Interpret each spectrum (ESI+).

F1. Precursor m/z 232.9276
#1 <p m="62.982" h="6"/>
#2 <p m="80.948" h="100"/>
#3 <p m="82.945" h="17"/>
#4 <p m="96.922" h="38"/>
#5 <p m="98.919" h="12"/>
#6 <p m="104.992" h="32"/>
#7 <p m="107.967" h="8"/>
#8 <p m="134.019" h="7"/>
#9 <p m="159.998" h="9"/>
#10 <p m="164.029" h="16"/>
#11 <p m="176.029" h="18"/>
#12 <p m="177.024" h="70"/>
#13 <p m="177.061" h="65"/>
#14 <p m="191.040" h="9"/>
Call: Reads as inorganic or metal-containing ion. A better scan would help confirm this. Estimated probability 0.78. tR 14 s.

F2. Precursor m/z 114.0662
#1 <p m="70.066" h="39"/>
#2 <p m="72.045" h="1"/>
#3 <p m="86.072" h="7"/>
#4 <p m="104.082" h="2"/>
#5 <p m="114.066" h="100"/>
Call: Ion formula C4H8N3O+; adduct and structure open. tR 15 s.

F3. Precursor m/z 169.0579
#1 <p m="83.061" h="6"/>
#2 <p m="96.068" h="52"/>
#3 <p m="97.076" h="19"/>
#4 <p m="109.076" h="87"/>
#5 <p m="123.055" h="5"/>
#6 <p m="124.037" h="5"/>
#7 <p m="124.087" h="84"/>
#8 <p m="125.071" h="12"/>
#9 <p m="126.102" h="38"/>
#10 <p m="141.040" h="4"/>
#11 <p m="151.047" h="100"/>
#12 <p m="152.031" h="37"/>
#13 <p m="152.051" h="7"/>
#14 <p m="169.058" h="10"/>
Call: Peaks explained: 152.031 C5H7NNaO3+, 151.047 C5H8N2NaO2+, 124.037 C4H7NNaO2+, 83.061 C4H7N2+. [M+Na]+ of C5H10N2O3: Glutamine, NC(=O)CCC(N)C(=O)O. tR 16 s.

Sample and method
Organism or sample type: Homo sapiens
Mass spectrometer: Q Exactive
Material: blood plasma
Project: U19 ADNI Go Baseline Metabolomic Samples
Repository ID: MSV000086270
